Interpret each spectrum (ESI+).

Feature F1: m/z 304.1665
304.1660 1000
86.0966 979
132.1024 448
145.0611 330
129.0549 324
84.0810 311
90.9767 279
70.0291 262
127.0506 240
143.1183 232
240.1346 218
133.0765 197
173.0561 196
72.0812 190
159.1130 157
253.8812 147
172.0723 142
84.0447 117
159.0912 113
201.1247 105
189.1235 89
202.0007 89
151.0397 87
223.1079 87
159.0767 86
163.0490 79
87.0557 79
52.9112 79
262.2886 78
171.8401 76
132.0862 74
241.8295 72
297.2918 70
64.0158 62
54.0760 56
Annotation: Ion C16H22N3O3+, likely [M+H]+ of C16H21N3O3; structure open. This scan alone may not settle the call. Confidence 0.72. It comes off at 0.7 min.
Fragment ions: 304.1660 C16H22N3O3+ (precursor) | 240.1346 C11H18N3O3+ | 223.1079 C11H15N2O3+ | 201.1247 C9H17N2O3+ | 189.1235 C8H17N2O3+ | 172.0723 C6H10N3O3+ | 159.1130 C7H15N2O2+ | 159.0912 C10H11N2+ | 159.0767 C6H11N2O3+ | 151.0397 C8H7O3+ | 145.0611 C5H9N2O3+ | 143.1183 C7H15N2O+ | 133.0765 C8H9N2+ | 132.1024 C6H14NO2+ | 129.0549 C6H9O3+ | 127.0506 C5H7N2O2+ | 87.0557 C3H7N2O+ | 86.0966 C5H12N+ | 84.0810 C5H10N+ | 84.0447 C4H6NO+ | 72.0812 C4H10N+ | 70.0291 C3H4NO+

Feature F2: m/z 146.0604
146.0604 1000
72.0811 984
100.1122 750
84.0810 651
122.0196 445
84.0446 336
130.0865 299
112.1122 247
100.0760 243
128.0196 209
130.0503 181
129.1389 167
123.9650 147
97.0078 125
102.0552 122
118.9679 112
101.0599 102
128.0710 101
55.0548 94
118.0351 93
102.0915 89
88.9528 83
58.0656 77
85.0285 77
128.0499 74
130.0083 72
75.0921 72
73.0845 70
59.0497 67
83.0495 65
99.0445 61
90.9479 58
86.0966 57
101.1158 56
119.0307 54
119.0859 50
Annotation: Best ion formula, uncertain: C9H8NO+. Possibly formed in the source. Much of the strong signal is not assigned to this ion. It comes off at 0.7 min.

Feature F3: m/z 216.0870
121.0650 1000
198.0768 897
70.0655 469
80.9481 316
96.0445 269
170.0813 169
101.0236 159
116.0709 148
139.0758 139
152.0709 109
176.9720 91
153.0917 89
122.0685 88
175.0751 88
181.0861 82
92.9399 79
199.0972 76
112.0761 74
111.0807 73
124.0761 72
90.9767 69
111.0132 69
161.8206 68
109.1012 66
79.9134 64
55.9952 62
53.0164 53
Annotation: [M+H]+ of C9H13NO5, probably Succinyl-L-proline, O=C(O)CCC(=O)N1CCCC1C(=O)O. Likely class: Carboxylic acids and derivatives. Confidence 0.83. It comes off at 0.8 min.
Chance of each structure for C9H13NO5 [M+H]+: Succinyl-L-proline, O=C(O)CCC(=O)N1CCCC1C(=O)O: 0.83 | not listed: 0.17
Fragment ions: 198.0768 C9H12NO4+ | 170.0813 C8H12NO3+ | 152.0709 C8H10NO2+ | 139.0758 C8H11O2+ | 124.0761 C7H10NO+ | 121.0650 C8H9O+ | 116.0709 C5H10NO2+ from *N1CCCC1C(=O)O | 112.0761 C6H10NO+ | 111.0807 C7H11O+ | 109.1012 C8H13+ | 101.0236 C4H5O3+ from *C(=O)CCC(=O)O | 96.0445 C5H6NO+ | 70.0655 C4H8N+ pyrrolinium (proline/pyrrolidine immonium)

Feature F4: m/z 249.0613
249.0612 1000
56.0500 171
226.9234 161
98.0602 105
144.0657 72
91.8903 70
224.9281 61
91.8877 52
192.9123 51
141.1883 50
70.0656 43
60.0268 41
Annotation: Low-mass fragments fit 144.0657 C6H10NO3+, 98.0602 C5H8NO+, 70.0656 C4H8N+, 56.0500 C3H6N+. Commonly read as 70.0656 (proline immonium), though other structures fit. It comes off at 1.0 min.

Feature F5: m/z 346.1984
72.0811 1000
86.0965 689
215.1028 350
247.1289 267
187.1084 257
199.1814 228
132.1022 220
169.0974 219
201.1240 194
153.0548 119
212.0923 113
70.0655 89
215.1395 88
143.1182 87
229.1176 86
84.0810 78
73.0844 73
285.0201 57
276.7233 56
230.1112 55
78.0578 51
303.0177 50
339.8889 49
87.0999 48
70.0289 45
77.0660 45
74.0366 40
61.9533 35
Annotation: Tentatively Val-Asp-Ile, CCC(C)C(NC(=O)C(CC(=O)O)NC(=O)C(N)C(C)C)C(=O)O or a related isomer (C15H27N3O6, [M+H]+). Likely class: Polypeptides. Confidence 0.52. It comes off at 2.0 min.
Chance of each structure for C15H27N3O6 [M+H]+: Val-Asp-Ile, CCC(C)C(NC(=O)C(CC(=O)O)NC(=O)C(N)C(C)C)C(=O)O: 0.15 | Val-Asp-Leu, CC(C)CC(NC(=O)C(CC(=O)O)NC(=O)C(N)C(C)C)C(=O)O: 0.06 | not listed: 0.79
Fragment ions: 247.1289 C10H19N2O5+ | 215.1395 C10H19N2O3+ | 215.1028 C9H15N2O4+ | 212.0923 C10H14NO4+ | 201.1240 C9H17N2O3+ | 199.1814 C11H23N2O+ | 187.1084 C8H15N2O3+ | 169.0974 C8H13N2O2+ | 153.0548 C8H9O3+ | 143.1182 C7H15N2O+ | 132.1022 C6H14NO2+ | 86.0965 C5H12N+ | 84.0810 C5H10N+ | 72.0811 C4H10N+ | 70.0655 C4H8N+ | 70.0289 C3H4NO+

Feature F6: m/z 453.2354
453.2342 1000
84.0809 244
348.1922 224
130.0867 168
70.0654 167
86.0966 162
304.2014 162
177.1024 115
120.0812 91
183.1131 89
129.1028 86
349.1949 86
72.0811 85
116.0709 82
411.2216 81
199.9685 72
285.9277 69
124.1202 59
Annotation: Low-mass fragments fit 130.0867 C6H12NO2+, 129.1028 C6H13N2O+, 120.0812 C8H10N+, 116.0709 C5H10NO2+, 86.0966 C5H12N+, 84.0809 C5H10N+, 72.0811 C4H10N+, 70.0654 C4H8N+. Commonly read as 120.0812 (phenylalanine immonium), 86.0966 (leucine or isoleucine immonium), 84.0809 (lysine or pipecolate immonium), though other structures fit. It comes off at 2.1 min.

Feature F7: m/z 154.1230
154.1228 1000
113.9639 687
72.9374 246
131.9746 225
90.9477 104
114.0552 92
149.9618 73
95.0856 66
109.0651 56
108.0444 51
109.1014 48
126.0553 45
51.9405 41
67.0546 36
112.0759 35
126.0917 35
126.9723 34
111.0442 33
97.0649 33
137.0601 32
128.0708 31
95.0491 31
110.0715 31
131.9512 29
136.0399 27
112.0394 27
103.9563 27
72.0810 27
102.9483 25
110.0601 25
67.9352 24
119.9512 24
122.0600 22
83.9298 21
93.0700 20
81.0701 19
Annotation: Best ion formula, uncertain: C9H16NO+. This scan alone may not settle the call. Much of the strong signal is not assigned to this ion. It comes off at 2.2 min.

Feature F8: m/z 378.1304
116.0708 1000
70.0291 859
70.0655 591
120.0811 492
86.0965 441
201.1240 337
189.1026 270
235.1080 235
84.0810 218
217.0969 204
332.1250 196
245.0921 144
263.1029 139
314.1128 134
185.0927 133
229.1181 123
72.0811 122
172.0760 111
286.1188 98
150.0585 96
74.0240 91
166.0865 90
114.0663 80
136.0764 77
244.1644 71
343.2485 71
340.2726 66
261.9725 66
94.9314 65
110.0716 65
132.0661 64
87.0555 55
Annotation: Ion C17H20N3O7+, likely [M+H]+ of C17H19N3O7; structure open. This scan alone may not settle the call. Confidence 0.72. It comes off at 2.4 min.
Chance of each structure for C17H19N3O7 [M+H]+: O=C(O)CC(NC(=O)CC1NC(=O)C(Cc2ccccc2)NC1=O)C(=O)O: 0.12 | O=C(O)CC1NC(=O)C(CC(=O)O)NC(=O)C(Cc2ccccc2)NC1=O (in silico): 0.03 | not listed: 0.85
Fragment ions: 332.1250 C16H18N3O5+ | 314.1128 C16H16N3O4+ | 286.1188 C15H16N3O3+ | 263.1029 C13H15N2O4+ | 245.0921 C13H13N2O3+ | 235.1080 C12H15N2O3+ | 217.0969 C12H13N2O2+ | 189.1026 C11H13N2O+ | 185.0927 C8H13N2O3+ | 172.0760 C11H10NO+ | 166.0865 C9H12NO2+ | 136.0764 C8H10NO+ | 132.0661 C5H10NO3+ | 120.0811 C8H10N+ | 116.0708 C5H10NO2+ | 114.0663 C4H8N3O+ | 110.0716 C5H8N3+ | 87.0555 C3H7N2O+ | 86.0965 C5H12N+ | 84.0810 C5H10N+ | 74.0240 C2H4NO2+ | 72.0811 C4H10N+ | 70.0655 C4H8N+ | 70.0291 C3H4NO+

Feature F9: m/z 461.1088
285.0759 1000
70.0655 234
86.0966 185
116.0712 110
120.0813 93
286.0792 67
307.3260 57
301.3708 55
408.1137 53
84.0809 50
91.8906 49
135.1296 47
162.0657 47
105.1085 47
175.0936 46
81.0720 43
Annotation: Mass differences fit C6H8O6 to 285.0759. Low-mass fragments fit 120.0813 C8H10N+, 116.0712 C5H10NO2+, 86.0966 C5H12N+, 70.0655 C4H8N+. Commonly read as 86.0966 (leucine or isoleucine immonium), 70.0655 (proline immonium), though other structures fit. It comes off at 2.7 min.

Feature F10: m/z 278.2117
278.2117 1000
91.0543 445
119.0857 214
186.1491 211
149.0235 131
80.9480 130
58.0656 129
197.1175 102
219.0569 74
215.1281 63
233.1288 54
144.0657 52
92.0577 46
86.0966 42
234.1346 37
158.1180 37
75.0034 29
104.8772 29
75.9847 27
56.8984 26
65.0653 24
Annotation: Ion C17H28NO2+, likely [M]+ of C17H28NO2; structure open. Confidence 0.85. It comes off at 2.9 min.
Chance of each structure for C17H28NO2 [M]+: C[N+](C)(CCCCCCCC(=O)O)Cc1ccccc1 (in silico): 0.21 | not listed: 0.79
Fragment ions: 278.2117 C17H28NO2+ (precursor) | 186.1491 C10H20NO2+ | 158.1180 C8H16NO2+ | 119.0857 C9H11+ | 91.0543 C7H7+ | 86.0966 C5H12N+ | 58.0656 C3H8N+

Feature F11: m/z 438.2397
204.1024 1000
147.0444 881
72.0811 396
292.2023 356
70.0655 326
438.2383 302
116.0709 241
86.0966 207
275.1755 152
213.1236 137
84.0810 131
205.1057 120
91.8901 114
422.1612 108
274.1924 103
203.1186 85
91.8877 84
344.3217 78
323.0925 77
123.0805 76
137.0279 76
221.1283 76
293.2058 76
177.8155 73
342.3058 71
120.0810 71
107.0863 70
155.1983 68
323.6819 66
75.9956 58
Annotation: Tentatively Dicoumaroyl Spermidine, O=C(C=Cc1ccc(O)cc1)NCCCCNCCCNC(=O)C=Cc1ccc(O)cc1 or a related isomer (C25H31N3O4, [M+H]+). Confidence 0.60. It comes off at 2.9 min.
Chance of each structure for C25H31N3O4 [M+H]+: Dicoumaroyl Spermidine, O=C(C=Cc1ccc(O)cc1)NCCCCNCCCNC(=O)C=Cc1ccc(O)cc1: 0.49 | O=C1CC(c2ccc(O)cc2)NCCCN(C(=O)C=Cc2ccc(O)cc2)CCCCN1: 0.09 | O=C1CC(c2ccc(O)cc2)NCCCCN(C(=O)C=Cc2ccc(O)cc2)CCCN1 (in silico): 0.03 | not listed: 0.39
Fragment ions: 438.2383 C25H32N3O4+ (precursor) | 292.2023 C16H26N3O2+ | 275.1755 C16H23N2O2+ | 274.1924 C16H24N3O+ | 221.1283 C12H17N2O2+ | 213.1236 C10H17N2O3+ | 204.1024 C12H14NO2+ | 203.1186 C12H15N2O+ | 147.0444 C9H7O2+ | 123.0805 C8H11O+ | 120.0810 C8H10N+ | 116.0709 C5H10NO2+ | 107.0863 C8H11+ | 86.0966 C5H12N+ | 84.0810 C5H10N+ | 72.0811 C4H10N+ | 70.0655 C4H8N+

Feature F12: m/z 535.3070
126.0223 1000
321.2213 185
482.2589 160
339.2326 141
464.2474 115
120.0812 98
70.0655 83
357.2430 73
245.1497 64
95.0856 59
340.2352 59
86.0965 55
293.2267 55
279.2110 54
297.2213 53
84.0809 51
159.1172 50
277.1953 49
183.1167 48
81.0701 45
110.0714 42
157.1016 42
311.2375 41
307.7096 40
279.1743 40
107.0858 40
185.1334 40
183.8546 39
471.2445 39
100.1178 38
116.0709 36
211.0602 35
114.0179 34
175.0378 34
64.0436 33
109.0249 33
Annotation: Low-mass fragments fit 159.1172 C12H15+, 120.0812 C8H10N+, 95.0856 C7H11+, 86.0965 C5H12N+, 84.0809 C5H10N+, 70.0655 C4H8N+. It comes off at 2.9 min.

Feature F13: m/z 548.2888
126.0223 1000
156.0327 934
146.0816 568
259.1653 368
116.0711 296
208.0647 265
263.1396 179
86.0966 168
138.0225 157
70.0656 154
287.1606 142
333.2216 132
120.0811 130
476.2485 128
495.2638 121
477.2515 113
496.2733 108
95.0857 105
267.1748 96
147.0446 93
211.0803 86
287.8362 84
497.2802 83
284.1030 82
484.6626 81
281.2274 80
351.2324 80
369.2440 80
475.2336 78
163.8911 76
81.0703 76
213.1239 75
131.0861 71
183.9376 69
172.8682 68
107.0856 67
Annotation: Best ion formula, uncertain: C26H46NO9S+. Confidence 0.79. It comes off at 2.9 min.
Fragment ions: 495.2638 C23H43O9S+ | 477.2515 C23H41O8S+ | 476.2485 C26H38NO5S+ | 369.2440 C24H33O3+ | 351.2324 C24H31O2+ | 333.2216 C24H29O+ | 281.2274 C21H29+ | 267.1748 C19H23O+ | 208.0647 C7H14NO4S+ | 156.0327 C3H10NO4S+ | 147.0446 C9H7O2+ | 146.0816 C6H12NO3+ | 138.0225 C3H8NO3S+ | 131.0861 C10H11+ | 126.0223 C2H8NO3S+ | 120.0811 C8H10N+ | 116.0711 C5H10NO2+ | 107.0856 C8H11+ | 95.0857 C7H11+ | 86.0966 C5H12N+ | 81.0703 C6H9+ | 70.0656 C4H8N+

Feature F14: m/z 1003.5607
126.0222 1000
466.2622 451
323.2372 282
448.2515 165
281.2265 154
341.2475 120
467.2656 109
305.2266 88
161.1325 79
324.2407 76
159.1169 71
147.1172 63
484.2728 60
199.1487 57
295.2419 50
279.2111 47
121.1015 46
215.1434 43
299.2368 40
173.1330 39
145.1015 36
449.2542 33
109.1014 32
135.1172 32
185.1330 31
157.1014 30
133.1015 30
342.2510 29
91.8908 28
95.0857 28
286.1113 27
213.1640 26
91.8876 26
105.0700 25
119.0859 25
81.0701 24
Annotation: Best ion formula, uncertain: C50H87N2O14S2+. Likely class: Steroids and steroid derivatives. Confidence 0.89. It comes off at 3.1 min.
Chance of each structure for C25H43NO7S [2M+H]+: CC(CC(=O)NCCS(=O)(=O)O)C1CCC2C3C(O)C(O)C4CC(O)CCC4(C)C3CCC12C (in silico): 0.17 | CC12CCC(O)CC1CC(O)C1C2CC(O)C2(C)C(CCCC(=O)NCCS(=O)(=O)O)CCC12: 0.04 | not listed: 0.79
Fragment ions: 448.2515 C25H38NO4S+ | 341.2475 C23H33O2+ | 299.2368 C21H31O+ | 295.2419 C22H31+ | 281.2265 C21H29+ | 215.1434 C15H19O+ | 199.1487 C15H19+ | 161.1325 C12H17+ | 159.1169 C12H15+ | 147.1172 C11H15+ | 126.0222 C2H8NO3S+ | 121.1015 C9H13+

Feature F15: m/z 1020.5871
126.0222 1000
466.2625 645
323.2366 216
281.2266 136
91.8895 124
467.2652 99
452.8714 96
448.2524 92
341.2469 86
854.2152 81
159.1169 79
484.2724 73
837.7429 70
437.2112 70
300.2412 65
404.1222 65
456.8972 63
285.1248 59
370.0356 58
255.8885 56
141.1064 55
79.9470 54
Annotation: Ion C50H90N3O14S2+, likely [2M+NH4]+ of C25H43NO7S; structure open. Another ion of the same compound would help confirm this. Confidence 0.86. It comes off at 3.1 min.
Fragment ions: 285.1248 C16H17N2O3+ | 281.2266 C21H29+ | 159.1169 C12H15+ | 126.0222 C2H8NO3S+

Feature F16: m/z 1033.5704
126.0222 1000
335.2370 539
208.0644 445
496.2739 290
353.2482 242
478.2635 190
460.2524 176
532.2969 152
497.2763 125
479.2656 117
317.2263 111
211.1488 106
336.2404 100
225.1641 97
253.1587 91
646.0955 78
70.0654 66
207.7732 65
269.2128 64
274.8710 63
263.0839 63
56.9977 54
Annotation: Low-mass fragments fit 70.0654 C4H8N+, 56.9977 C2HO2+. It comes off at 3.1 min.

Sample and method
Sample origin: Mus musculus
Instrument: Q Exactive
Material: feces
Treatment: mono-colonized with Bacteroides ovatus
Data set: Mono-Colonized GF Reporter Mice
Tags: Germ-free, Mouse
